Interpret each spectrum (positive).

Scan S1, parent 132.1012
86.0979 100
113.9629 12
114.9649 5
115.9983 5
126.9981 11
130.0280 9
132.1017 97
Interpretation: Ion formula C6H14NO2+; adduct and structure open. Eluted at 179 s.

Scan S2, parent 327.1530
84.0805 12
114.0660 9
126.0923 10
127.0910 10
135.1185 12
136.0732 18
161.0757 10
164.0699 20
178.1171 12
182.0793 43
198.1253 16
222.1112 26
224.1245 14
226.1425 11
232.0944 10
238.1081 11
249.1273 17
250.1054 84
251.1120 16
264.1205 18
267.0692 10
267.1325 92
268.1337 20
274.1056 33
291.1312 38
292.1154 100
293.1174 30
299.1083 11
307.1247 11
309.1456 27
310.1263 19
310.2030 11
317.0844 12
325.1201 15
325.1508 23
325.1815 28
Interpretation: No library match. Ranked ion formulas (unconfirmed): C15H23N2O6+ (75% of fragment height). Top candidate: [M+H]+ of C15H22N2O6. If C15H23N2O6+: assigned ions: 310.1263 C15H20NO6+, 309.1456 C15H21N2O5+, 292.1154 C15H18NO5+, 291.1312 C15H19N2O4+, 274.1056 C15H16NO4+, 267.1325 C13H19N2O4+, 264.1205 C14H18NO4+, 250.1054 C13H16NO4+, 238.1081 C12H16NO4+, 232.0944 C13H14NO3+, 226.1425 C12H20NO3+, 222.1112 C12H16NO3+, 198.1253 C14H16N+, 182.0793 C9H12NO3+, 164.0699 C9H10NO2+, 126.0923 C7H12NO+, 84.0805 C5H10N+. Precursor loses NH3 to 310.1263, H2O + NH3 to 292.1154, 2 H2O to 291.1312, C2H4O2 to 267.1325. Eluted at 178 s.

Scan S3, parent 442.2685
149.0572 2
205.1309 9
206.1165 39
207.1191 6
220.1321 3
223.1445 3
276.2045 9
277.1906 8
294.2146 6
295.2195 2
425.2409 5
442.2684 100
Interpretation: Ion C25H36N3O4+, likely [M+H]+ of C25H35N3O4; structure open. Likely class: Phenols. Confidence 0.86. Eluted at 172 s.
Chance of each structure for C25H35N3O4 [M+H]+: NCCCCN(CCCNC(=O)CCc1ccc(O)cc1)C(=O)CCc1ccc(O)cc1 (in silico) 11%; O=C(CCc1ccc(O)cc1)NCCCCNCCCNC(=O)CCc1ccc(O)cc1 (in silico) 5%; not listed 84%
Peaks: m/z 442.2684 C25H36N3O4+ precursor; m/z 425.2409 C25H33N2O4+ (NH3 lost); m/z 294.2146 C16H28N3O2+; m/z 277.1906 C16H25N2O2+; m/z 276.2045 C16H26N3O+; m/z 223.1445 C12H19N2O2+; m/z 220.1321 C13H18NO2+; m/z 206.1165 C12H16NO2+; m/z 205.1309 C12H17N2O+

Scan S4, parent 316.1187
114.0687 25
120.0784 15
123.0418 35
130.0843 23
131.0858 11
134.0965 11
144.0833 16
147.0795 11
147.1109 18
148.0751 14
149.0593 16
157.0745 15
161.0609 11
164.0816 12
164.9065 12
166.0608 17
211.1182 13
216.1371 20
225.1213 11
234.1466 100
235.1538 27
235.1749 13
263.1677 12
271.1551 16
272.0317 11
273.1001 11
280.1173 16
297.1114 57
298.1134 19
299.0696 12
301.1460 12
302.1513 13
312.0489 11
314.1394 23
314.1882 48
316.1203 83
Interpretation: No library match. Formula: undetermined. Fragments with one fitting formula: 134.0965 C9H12N+. Eluted at 166 s.

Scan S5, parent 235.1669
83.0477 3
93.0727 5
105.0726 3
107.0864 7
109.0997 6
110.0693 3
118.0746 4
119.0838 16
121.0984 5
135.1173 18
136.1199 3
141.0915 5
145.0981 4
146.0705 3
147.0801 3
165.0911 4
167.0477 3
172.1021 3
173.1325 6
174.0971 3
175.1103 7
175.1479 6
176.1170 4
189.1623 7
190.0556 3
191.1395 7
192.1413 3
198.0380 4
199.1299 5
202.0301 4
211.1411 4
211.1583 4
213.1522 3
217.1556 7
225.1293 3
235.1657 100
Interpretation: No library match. Formula: undetermined. Precursor loses H2O to 217.1556, CH2O2 to 189.1623. Fragments with one fitting formula: 141.0915 C8H13O2+. Eluted at 166 s.

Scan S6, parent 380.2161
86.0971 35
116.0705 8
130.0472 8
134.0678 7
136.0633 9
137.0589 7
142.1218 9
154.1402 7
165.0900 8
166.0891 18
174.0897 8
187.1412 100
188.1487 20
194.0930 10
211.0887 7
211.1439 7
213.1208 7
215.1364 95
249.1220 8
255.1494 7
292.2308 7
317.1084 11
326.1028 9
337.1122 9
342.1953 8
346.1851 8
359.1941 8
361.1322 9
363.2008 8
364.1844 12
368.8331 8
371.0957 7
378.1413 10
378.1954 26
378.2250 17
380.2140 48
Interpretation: Ion formula C19H30N3O5+; adduct and structure open. A better scan would help confirm this. Eluted at 179 s.

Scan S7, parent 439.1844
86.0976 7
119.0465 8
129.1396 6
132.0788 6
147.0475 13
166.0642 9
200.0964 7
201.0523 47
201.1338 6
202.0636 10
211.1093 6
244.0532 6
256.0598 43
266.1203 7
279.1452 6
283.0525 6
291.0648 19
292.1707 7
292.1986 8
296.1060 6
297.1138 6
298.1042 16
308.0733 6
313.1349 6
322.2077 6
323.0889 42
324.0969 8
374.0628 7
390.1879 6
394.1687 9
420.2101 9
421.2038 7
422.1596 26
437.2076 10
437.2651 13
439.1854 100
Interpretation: Best ion formula, uncertain: C24H27N2O6+. A better scan would help confirm this. Confidence 0.82. Eluted at 184 s.
Peaks: m/z 439.1854 C24H27N2O6+ precursor; m/z 422.1596 C24H24NO6+ (NH3 lost); m/z 323.0889 C19H15O5+; m/z 298.1042 C17H16NO4+; m/z 296.1060 C21H14NO+; m/z 292.1707 C20H22NO+; m/z 291.0648 C18H11O4+; m/z 256.0598 C14H10NO4+; m/z 211.1093 C15H15O+; m/z 202.0636 C15H8N+; m/z 201.0523 C12H9O3+; m/z 166.0642 C12H8N+; m/z 132.0788 C9H10N+

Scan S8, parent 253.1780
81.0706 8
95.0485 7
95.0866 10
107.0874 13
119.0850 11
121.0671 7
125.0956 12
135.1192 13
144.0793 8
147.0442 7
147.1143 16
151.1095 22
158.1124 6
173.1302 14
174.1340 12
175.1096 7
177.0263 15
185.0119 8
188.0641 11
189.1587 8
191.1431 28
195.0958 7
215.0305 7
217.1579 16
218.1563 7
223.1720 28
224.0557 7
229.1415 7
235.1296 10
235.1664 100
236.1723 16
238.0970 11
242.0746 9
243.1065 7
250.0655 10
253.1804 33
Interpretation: Best ion formula, uncertain: C15H25O3+. Confidence 0.88. Eluted at 166 s.
Peaks: m/z 253.1804 C15H25O3+ precursor; m/z 235.1664 C15H23O2+ (H2O lost); m/z 217.1579 C15H21O+ (2 H2O lost); m/z 191.1431 C13H19O+ (C2H6O2 lost); m/z 175.1096 C12H15O+ (C3H10O2 lost); m/z 173.1302 C13H17+ (C2H8O3 lost); m/z 151.1095 C10H15O+; m/z 125.0956 C8H13O+; m/z 119.0850 C9H11+; m/z 95.0866 C7H11+; m/z 95.0485 C6H7O+; m/z 81.0706 C6H9+

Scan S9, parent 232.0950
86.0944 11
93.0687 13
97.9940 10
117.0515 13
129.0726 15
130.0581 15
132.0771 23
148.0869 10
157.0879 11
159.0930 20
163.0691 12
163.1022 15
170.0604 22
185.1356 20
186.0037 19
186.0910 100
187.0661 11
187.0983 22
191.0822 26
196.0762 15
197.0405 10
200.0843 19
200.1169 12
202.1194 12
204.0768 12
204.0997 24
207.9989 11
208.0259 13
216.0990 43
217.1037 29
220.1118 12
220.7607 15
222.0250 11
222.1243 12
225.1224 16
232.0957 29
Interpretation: Best ion formula, uncertain: C13H14NO3+. A better scan would help confirm this. Some main peaks are unassigned, so the spectrum may be mixed. Eluted at 184 s.

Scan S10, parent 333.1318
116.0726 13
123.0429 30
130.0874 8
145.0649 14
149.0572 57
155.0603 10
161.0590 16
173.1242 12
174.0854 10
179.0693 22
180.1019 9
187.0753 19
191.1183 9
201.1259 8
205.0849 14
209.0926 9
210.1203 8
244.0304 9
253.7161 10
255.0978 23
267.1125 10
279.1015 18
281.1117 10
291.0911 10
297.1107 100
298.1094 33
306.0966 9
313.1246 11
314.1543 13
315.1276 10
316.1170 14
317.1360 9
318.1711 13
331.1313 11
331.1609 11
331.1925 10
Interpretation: Best ion formula, uncertain: C18H21O6+. Confidence 0.80. Eluted at 168 s.
Peaks: m/z 297.1107 C18H17O4+ (2 H2O lost); m/z 279.1015 C18H15O3+ (3 H2O lost); m/z 255.0978 C16H15O3+ (C2H6O3 lost); m/z 205.0849 C12H13O3+; m/z 201.1259 C14H17O+; m/z 187.0753 C12H11O2+; m/z 179.0693 C10H11O3+; m/z 161.0590 C10H9O2+; m/z 145.0649 C10H9O+; m/z 123.0429 C7H7O2+

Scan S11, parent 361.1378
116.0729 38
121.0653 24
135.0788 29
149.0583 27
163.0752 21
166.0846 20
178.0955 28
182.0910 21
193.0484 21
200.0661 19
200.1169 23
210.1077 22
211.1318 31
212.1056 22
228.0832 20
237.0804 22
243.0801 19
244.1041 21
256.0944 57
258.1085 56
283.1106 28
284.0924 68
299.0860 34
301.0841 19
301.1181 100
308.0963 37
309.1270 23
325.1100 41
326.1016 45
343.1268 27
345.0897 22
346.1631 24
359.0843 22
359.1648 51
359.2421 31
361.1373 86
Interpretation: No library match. Formula: undetermined. Precursor loses H2O to 343.1268, H2O + NH3 to 326.1016, C2H4O2 to 301.1181. Eluted at 186 s.

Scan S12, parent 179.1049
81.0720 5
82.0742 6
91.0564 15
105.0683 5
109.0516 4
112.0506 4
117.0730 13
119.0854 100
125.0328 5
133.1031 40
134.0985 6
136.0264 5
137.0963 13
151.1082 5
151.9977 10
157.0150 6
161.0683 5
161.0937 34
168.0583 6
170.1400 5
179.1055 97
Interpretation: Ion C11H15O2+, likely [M+H]+ of C11H14O2; structure open. A better scan would help confirm this. Confidence 0.84. Eluted at 174 s.
Chance of each structure: Loliolide, CC1(C)CC(O)CC2(C)OC(=O)C=C12 as [M+H-H2O]+ 6%; CC12CCC(=O)C=C1CCCC2=O as [M+H]+ 3%; 1-methoxy-7-methylbicyclo[4.2.1]nona-3,7-dien-2-one, COC12C=C(C)C(CC=CC1=O)C2 as [M+H]+ 3%; not listed 88%
Peaks: m/z 179.1055 C11H15O2+ precursor; m/z 161.0937 C11H13O+ (H2O lost); m/z 137.0963 C9H13O+ (C2H2O lost); m/z 119.0854 C9H11+ (C2H4O2 lost); m/z 105.0683 C8H9+ (C3H6O2 lost)

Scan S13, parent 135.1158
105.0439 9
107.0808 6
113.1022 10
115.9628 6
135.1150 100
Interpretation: Ion formula C10H15+; adduct and structure open. Possibly formed in the source. Eluted at 173 s.

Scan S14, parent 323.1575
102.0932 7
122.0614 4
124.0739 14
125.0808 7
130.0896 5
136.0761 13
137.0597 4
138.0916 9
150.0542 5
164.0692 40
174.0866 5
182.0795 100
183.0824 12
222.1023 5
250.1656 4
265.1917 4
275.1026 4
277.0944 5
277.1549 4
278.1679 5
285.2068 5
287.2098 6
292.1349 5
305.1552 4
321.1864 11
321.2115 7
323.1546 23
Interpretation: Best ion formula, uncertain: C16H23N2O5+. A better scan would help confirm this. Confidence 0.72. Eluted at 179 s.
Peaks: m/z 277.1549 C15H21N2O3+ (CH2O2 lost); m/z 275.1026 C14H15N2O4+ (C2H8O lost); m/z 182.0795 C9H12NO3+; m/z 164.0692 C9H10NO2+; m/z 150.0542 C8H8NO2+; m/z 138.0916 C8H12NO+; m/z 137.0597 C8H9O2+; m/z 136.0761 C8H10NO+; m/z 124.0739 C7H10NO+

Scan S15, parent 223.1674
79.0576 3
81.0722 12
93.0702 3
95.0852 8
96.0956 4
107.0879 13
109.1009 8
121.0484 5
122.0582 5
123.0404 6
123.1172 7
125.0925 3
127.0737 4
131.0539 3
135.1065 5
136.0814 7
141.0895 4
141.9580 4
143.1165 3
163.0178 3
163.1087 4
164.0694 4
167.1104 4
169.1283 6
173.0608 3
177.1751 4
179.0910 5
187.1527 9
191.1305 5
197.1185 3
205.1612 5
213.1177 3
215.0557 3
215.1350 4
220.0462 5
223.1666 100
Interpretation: Ion formula C14H23O2+; adduct and structure open. A better scan would help confirm this. Eluted at 168 s.

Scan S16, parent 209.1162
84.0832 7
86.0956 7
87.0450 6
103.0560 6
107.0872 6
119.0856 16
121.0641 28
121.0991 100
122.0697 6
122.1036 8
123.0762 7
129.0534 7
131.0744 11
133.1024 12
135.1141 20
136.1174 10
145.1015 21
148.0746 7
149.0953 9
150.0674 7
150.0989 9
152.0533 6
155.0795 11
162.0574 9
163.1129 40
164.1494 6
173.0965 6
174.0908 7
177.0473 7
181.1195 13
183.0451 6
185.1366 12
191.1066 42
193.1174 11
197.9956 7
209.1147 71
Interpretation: [M+H]+ of C12H16O3; a weak lead is 2-Methyl-3-methoxy-4-phenylbutyric acid, COC(Cc1ccccc1)C(C)C(=O)O or something close to it. Confidence 0.58. Eluted at 171 s.
Chance of each structure for C12H16O3 [M+H]+: 2-Methyl-3-methoxy-4-phenylbutyric acid, COC(Cc1ccccc1)C(C)C(=O)O 43%; not listed 57%
Peaks: m/z 209.1147 C12H17O3+ precursor; m/z 191.1066 C12H15O2+ (H2O lost); m/z 173.0965 C12H13O+ (2 H2O lost); m/z 149.0953 C10H13O+ (C2H4O2 lost); m/z 145.1015 C11H13+ (CH2O2 + H2O lost); m/z 129.0534 C6H9O3+ (C6H8 lost); m/z 121.0991 C9H13+ (C3H4O3 lost); m/z 121.0641 C8H9O+ (C4H8O2 lost); m/z 119.0856 C9H11+ (C3H6O3 lost); m/z 87.0450 C4H7O2+

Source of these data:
Sample origin: Mus musculus
Mass spectrometer: maXis
This injection: extract: ethanol-water (9:1); method: reverse phase C18, ESI positive, maXis Impact HD; time: 2 months; material: feces; strain: C57Bl/6; treatment: normal chow diet; antibiotics: none
Title: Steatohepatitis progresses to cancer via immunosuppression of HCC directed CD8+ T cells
